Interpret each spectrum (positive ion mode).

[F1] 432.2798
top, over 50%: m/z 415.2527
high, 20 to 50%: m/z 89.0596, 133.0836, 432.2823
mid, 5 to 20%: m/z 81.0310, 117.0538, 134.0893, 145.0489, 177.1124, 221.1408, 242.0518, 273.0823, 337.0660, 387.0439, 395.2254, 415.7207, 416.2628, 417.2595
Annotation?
[M+NH4]+ of C18H38O10, probably Nonaethylene glycol, OCCOCCOCCOCCOCCOCCOCCOCCOCCO. This scan alone may not settle the call. Estimated probability 0.81. RT = 1.9 min.
Peak formulas, by exact mass: 89.0596: C4H9O2+ (piece *CCOCCO); 117.0538: C5H9O3+; 145.0489: C6H9O4+; 177.1124: C8H17O4+ (piece *CCOCCOCCOCCO); 415.2527: C18H39O10+ (NH3 lost); 432.2823: precursor
Structure candidates for C18H38O10 [M+NH4]+, most likely first: Nonaethylene glycol, OCCOCCOCCOCCOCCOCCOCCOCCOCCO: 81%; other: 19%

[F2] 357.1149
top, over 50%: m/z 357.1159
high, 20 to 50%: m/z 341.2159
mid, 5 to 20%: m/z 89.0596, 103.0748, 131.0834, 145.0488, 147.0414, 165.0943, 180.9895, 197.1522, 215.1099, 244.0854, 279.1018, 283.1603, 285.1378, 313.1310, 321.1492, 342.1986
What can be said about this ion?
Composition C14H22NaO9+; not identified further. This ion alone may not settle the call. RT = 2.0 min

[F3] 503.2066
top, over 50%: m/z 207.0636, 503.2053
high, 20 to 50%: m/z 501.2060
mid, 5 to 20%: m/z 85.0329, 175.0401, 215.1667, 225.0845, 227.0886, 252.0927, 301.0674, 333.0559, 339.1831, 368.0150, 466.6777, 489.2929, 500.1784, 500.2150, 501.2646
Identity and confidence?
Tentative composition C21H36NaO12+. This ion alone may not settle the call. RT = 2.0 min

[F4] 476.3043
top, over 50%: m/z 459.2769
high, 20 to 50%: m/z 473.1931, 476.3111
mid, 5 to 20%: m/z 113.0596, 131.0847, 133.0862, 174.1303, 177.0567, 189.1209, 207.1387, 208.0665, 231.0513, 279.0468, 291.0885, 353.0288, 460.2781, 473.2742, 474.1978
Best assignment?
Tentatively decaethylene glycol, OCCOCCOCCOCCOCCOCCOCCOCCOCCOCCO or a related isomer (C20H42O11, [M+NH4]+). This scan alone may not settle the call. Estimated probability 0.66. RT = 2.1 min.
Peak formulas, by exact mass: 113.0596: C6H9O2+; 131.0847: C10H11+; 133.0862: C6H13O3+; 207.1387: C13H19O2+; 291.0885: C8H19O11+ (C12H27N lost); 459.2769: C20H43O11+ (NH3 lost)
Structure candidates for C20H42O11 [M+NH4]+, most likely first: decaethylene glycol, OCCOCCOCCOCCOCCOCCOCCOCCOCCOCCO: 27%; other: 73%

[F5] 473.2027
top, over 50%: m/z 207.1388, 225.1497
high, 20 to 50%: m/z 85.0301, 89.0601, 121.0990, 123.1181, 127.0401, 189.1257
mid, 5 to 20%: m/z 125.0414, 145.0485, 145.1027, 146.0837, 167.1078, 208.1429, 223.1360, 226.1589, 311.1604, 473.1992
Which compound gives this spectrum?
Tentative composition C22H33O11+. This scan alone may not settle the call. RT = 2.2 min

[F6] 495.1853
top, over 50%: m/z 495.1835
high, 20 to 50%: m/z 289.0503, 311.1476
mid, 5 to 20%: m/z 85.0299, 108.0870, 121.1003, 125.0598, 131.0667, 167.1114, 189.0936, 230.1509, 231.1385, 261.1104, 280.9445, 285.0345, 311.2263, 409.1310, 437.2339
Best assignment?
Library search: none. No confident formula. RT = 2.2 min

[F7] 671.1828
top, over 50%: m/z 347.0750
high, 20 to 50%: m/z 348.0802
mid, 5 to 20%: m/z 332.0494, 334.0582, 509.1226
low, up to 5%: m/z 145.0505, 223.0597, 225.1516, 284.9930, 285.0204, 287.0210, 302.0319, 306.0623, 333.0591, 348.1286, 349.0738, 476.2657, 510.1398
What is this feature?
Likely formula C29H34O18 ([M+H]+, ion C29H35O18+). Class: Flavonoids. Estimated probability 0.93. RT = 2.2 min.
Peak formulas, by exact mass: 285.0204: C11H9O9+; 333.0591: C16H13O8+; 347.0750: C17H15O8+; 509.1226: C23H25O13+ (C6H10O5 lost)
Structure candidates for C29H34O18 [M+H]+, most likely first: COc1cc(-c2oc3cc(O)c(OC)c(O)c3c(=O)c2OC2OC(COC3OC(CO)C(O)C(O)C3O)C(O)C(O)C2O)ccc1O: 8%; Limocitrin 3-O-sophoroside, COc1cc(-c2oc3c(OC)c(O)cc(O)c3c(=O)c2OC2OC(CO)C(O)C(O)C2OC2OC(CO)C(O)C(O)C2O)ccc1O: 3%; COc1cc(-c2oc3c(OC)c(O)cc(O)c3c(=O)c2OC2OC(COC3OC(CO)C(O)C(O)C3O)C(O)C(O)C2O)ccc1O (in silico): 3%; other: 86%

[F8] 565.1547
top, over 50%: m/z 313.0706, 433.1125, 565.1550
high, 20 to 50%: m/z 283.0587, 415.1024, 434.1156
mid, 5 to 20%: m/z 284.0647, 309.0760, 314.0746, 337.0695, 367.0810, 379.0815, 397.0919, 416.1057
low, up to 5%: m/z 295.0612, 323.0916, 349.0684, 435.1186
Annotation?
Tentatively O=c1cc(-c2ccc(O)cc2)oc2c(C3OC(CO)C(O)C(O)C3OC3OC(CO)C(O)C3O)c(O)cc(O)c12 or a related isomer (C26H28O14, [M+H]+). Class: Flavonoids. Estimated probability 0.52. RT = 2.3 min.
Peak formulas, by exact mass: 283.0587: C16H11O5+; 295.0612: C17H11O5+; 309.0760: C18H13O5+; 313.0706: C17H13O6+; 323.0916: C19H15O5+; 337.0695: C19H13O6+; 367.0810: C20H15O7+ (C6H14O7 lost); 397.0919: C21H17O8+ (C5H12O6 lost); 415.1024: C21H19O9+ (C5H10O5 lost); 433.1125: C21H21O10+ (C5H8O4 lost); 565.1550: precursor
Structure candidates for C26H28O14 [M+H]+, most likely first: Isovitexin 2''-O-arabinoside, O=c1cc(-c2ccc(O)cc2)oc2cc(O)c(C3OC(CO)C(O)C(O)C3OC3OCC(O)C(O)C3O)c(O)c12: 10%; O=c1cc(-c2ccc(O)cc2)oc2c(C3OC(CO)C(O)C(O)C3OC3OCC(O)C(O)C3O)c(O)cc(O)c12: 6%; O=c1cc(-c2ccc(O)cc2)oc2c(C3OC(CO)C(O)C(O)C3OC3OC(CO)C(O)C3O)c(O)cc(O)c12: 4%; other: 80%

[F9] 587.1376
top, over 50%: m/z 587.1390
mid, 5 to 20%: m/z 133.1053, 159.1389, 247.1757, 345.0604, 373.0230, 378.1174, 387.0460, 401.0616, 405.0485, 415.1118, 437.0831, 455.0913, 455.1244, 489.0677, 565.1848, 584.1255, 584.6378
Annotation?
Tentative composition C26H28NaO14+. This scan alone may not settle the call. RT = 2.3 min

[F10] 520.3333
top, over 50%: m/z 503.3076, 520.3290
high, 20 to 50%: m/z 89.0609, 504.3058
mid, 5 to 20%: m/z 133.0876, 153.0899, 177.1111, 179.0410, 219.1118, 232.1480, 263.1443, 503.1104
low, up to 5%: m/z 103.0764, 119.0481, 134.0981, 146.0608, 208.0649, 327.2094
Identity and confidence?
[M+NH4]+ of C22H46O12, probably undecaethylene glycol, OCCOCCOCCOCCOCCOCCOCCOCCOCCOCCOCCO. This scan alone may not settle the call. Estimated probability 0.74. RT = 2.3 min.
Peak formulas, by exact mass: 89.0609: C4H9O2+ (piece *CCOCCO); 103.0764: C5H11O2+; 119.0481: C8H7O+; 153.0899: C9H13O2+; 177.1111: C8H17O4+ (piece *CCOCCOCCOCCO); 263.1443: C19H19O+; 503.3076: C22H47O12+ (NH3 lost); 520.3290: precursor
Structure candidates for C22H46O12 [M+NH4]+, most likely first: undecaethylene glycol, OCCOCCOCCOCCOCCOCCOCCOCCOCCOCCOCCO: 74%; other: 26%

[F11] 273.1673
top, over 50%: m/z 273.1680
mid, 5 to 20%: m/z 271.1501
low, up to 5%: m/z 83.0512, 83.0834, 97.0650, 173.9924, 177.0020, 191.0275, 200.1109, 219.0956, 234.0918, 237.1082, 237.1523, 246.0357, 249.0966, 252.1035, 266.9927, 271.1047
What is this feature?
Composition C12H26NaO5+; not identified further. This ion alone may not settle the call. RT = 2.3 min

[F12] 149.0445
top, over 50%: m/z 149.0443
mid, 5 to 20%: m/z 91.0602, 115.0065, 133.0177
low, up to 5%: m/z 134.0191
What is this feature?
Tentative composition C6H13S2+. This scan alone may not settle the call. RT = 2.3 min

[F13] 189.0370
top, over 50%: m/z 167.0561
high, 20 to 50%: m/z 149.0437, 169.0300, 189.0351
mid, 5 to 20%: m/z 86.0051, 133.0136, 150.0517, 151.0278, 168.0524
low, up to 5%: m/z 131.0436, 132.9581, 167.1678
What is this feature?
Likely siloxane background ion. Estimated probability 0.95. RT = 2.4 min

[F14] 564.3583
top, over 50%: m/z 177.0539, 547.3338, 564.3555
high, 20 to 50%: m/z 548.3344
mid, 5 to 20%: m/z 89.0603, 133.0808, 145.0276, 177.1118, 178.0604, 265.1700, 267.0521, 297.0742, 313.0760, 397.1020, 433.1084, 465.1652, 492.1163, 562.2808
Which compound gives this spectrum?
Tentative composition C24H54NO13+. This scan alone may not settle the call. RT = 2.4 min

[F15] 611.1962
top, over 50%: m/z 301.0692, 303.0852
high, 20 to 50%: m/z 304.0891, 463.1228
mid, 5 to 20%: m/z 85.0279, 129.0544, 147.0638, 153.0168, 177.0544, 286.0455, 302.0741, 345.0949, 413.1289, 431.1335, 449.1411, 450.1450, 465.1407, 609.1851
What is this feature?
Tentatively Hesperidin, COc1ccc(C2CC(=O)c3c(O)cc(OC4OC(COC5OC(C)C(O)C(O)C5O)C(O)C(O)C4O)cc3O2)cc1O or a related isomer (C28H34O15, [M+H]+). Class: Flavonoids. Estimated probability 0.66. RT = 2.4 min.
Peak formulas, by exact mass: 85.0279: C4H5O2+; 129.0544: C6H9O3+; 147.0638: C6H11O4+; 153.0168: C7H5O4+; 177.0544: C10H9O3+; 301.0692: C16H13O6+; 303.0852: C16H15O6+; 345.0949: C18H17O7+; 413.1289: C15H25O13+ (C13H10O2 lost); 431.1335: C22H23O9+ (C6H12O6 lost); 449.1411: C22H25O10+ (C6H10O5 lost); 463.1228: C22H23O11+ (C6H12O4 lost); 465.1407: C22H25O11+ (C6H10O4 lost)
Structure candidates for C28H34O15 [M+H]+, most likely first: Hesperidin, COc1ccc(C2CC(=O)c3c(O)cc(OC4OC(COC5OC(C)C(O)C(O)C5O)C(O)C(O)C4O)cc3O2)cc1O: 66%; Clematin, COc1cc(C2CC(=O)c3c(O)cc(OC4OC(COC5OC(C)C(O)C(O)C5O)C(O)C(O)C4O)cc3O2)ccc1O: 4%; Neohesperidin, COc1ccc(C2CC(=O)c3c(O)cc(OC4OC(CO)C(O)C(O)C4OC4OC(C)C(O)C(O)C4O)cc3O2)cc1O: 4%; COc1ccc(C=CC(=O)c2c(O)cc(OC3OC(CO)C(O)C(O)C3OC3OC(C)C(O)C(O)C3O)cc2O)cc1O: 3%; other: 23%

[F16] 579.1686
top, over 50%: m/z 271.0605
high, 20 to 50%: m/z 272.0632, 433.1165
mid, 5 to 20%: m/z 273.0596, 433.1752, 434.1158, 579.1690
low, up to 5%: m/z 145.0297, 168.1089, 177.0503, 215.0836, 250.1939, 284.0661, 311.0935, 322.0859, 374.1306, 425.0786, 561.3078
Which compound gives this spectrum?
Tentatively Isorhoifolin, CC1OC(OCC2OC(Oc3cc(O)c4c(=O)cc(-c5ccc(O)cc5)oc4c3)C(O)C(O)C2O)C(O)C(O)C1O or a related isomer (C27H30O14, [M+H]+). Estimated probability 0.63. RT = 2.4 min.
Peak formulas, by exact mass: 215.0836: C17H11+; 271.0605: C15H11O5+; 273.0596: C11H13O8+; 579.1690: precursor
Structure candidates for C27H30O14 [M+H]+, most likely first: Isorhoifolin, CC1OC(OCC2OC(Oc3cc(O)c4c(=O)cc(-c5ccc(O)cc5)oc4c3)C(O)C(O)C2O)C(O)C(O)C1O: 63%; other: 37%

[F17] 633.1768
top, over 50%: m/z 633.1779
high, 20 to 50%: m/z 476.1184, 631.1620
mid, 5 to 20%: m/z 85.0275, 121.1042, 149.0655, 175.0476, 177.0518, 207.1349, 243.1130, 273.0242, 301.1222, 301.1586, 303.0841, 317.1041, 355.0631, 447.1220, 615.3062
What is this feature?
Tentative composition C28H34NaO15+. This scan alone may not settle the call. Estimated probability 0.83. RT = 2.4 min.
Peak formulas, by exact mass: 85.0275: C4H5O2+; 177.0518: C8H10NaO3+; 207.1349: C11H20NaO2+; 273.0242: C10H9O9+; 317.1041: C10H21O11+; 447.1220: C20H24NaO10+ (C8H10O5 lost); 633.1779: precursor

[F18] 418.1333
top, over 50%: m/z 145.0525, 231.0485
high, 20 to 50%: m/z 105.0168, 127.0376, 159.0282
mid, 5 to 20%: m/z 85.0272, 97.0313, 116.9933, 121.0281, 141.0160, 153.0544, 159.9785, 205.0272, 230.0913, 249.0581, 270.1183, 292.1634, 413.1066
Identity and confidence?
Tentative composition C17H24NO11+. Estimated probability 0.84. RT = 2.5 min.
Peak formulas, by exact mass: 85.0272: C4H5O2+; 105.0168: C3H5O4+; 121.0281: C7H5O2+; 127.0376: C6H7O3+; 153.0544: C8H9O3+; 159.0282: C6H7O5+; 231.0485: C9H11O7+ (C8H13NO4 lost); 249.0581: C9H13O8+ (C8H11NO3 lost); 270.1183: C9H20NO8+ (C8H4O3 lost)

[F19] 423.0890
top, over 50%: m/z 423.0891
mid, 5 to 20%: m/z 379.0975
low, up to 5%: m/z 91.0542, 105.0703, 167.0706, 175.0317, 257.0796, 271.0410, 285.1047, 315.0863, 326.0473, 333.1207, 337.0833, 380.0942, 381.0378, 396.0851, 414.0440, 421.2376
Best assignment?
Tentative composition C17H20NaO11+. This scan alone may not settle the call. RT = 2.5 min

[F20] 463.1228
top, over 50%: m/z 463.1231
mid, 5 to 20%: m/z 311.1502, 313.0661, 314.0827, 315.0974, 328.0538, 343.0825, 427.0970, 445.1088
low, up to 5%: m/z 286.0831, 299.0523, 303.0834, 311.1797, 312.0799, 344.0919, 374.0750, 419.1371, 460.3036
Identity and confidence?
Tentative composition C22H23O11+. Class: Flavonoids. Estimated probability 0.84. RT = 2.5 min.
Peak formulas, by exact mass: 299.0523: C16H11O6+ (C6H12O5 lost); 303.0834: C16H15O6+ (C6H8O5 lost); 315.0974: C21H15O3+ (CH8O8 lost); 343.0825: C18H15O7+ (C4H8O4 lost); 427.0970: C22H19O9+ (2 H2O lost); 445.1088: C22H21O10+ (H2O lost); 463.1231: precursor

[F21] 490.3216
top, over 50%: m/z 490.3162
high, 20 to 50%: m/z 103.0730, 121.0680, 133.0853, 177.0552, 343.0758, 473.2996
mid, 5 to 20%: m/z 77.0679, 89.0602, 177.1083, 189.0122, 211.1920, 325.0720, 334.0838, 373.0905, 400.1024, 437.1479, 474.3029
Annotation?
Composition C21H48NO11+; not identified further. This scan alone may not settle the call. RT = 2.5 min

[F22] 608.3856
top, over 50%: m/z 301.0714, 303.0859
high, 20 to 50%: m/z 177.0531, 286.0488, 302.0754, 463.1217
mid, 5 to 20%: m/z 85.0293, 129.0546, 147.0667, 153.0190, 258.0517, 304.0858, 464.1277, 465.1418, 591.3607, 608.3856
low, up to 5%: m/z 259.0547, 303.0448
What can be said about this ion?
Tentative composition C26H58NO14+. RT = 2.5 min

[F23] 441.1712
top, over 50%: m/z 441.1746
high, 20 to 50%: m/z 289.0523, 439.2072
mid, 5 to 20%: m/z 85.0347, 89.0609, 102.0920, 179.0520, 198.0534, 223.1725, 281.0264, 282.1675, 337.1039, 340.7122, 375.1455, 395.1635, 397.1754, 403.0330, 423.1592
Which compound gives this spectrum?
Tentative composition C19H30NaO10+. This scan alone may not settle the call. RT = 2.5 min

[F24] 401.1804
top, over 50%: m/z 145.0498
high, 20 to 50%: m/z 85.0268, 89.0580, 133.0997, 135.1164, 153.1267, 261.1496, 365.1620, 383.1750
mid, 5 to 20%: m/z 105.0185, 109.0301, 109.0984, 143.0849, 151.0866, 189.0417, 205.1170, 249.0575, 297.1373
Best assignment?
Likely formula C19H28O9 ([M+H]+, ion C19H29O9+). This scan alone may not settle the call. Estimated probability 0.84. RT = 2.6 min.
Peak formulas, by exact mass: 85.0268: C4H5O2+; 89.0580: C4H9O2+; 105.0185: C3H5O4+; 133.0997: C10H13+; 135.1164: C10H15+; 143.0849: C11H11+; 145.0498: C6H9O4+; 153.1267: C10H17O+; 249.0575: C9H13O8+ (C10H16O lost); 261.1496: C16H21O3+ (C3H8O6 lost)

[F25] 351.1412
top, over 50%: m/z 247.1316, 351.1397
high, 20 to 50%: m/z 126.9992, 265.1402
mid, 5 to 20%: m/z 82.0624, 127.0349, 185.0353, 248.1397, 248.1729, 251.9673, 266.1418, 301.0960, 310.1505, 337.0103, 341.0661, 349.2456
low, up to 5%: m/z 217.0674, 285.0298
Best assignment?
Tentative composition C16H24NaO7+. Estimated probability 0.58. RT = 2.6 min.
Peak formulas, by exact mass: 126.9992: C3H4NaO4+; 127.0349: C4H8NaO3+; 217.0674: C7H14NaO6+ (C9H10O lost); 265.1402: C13H22NaO4+ (C3H2O3 lost); 351.1397: precursor

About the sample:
Source: Citrus sinensis
Mass spectrometer: maXis 4G
Material: leaf
Extract: ethanol (100%)
Data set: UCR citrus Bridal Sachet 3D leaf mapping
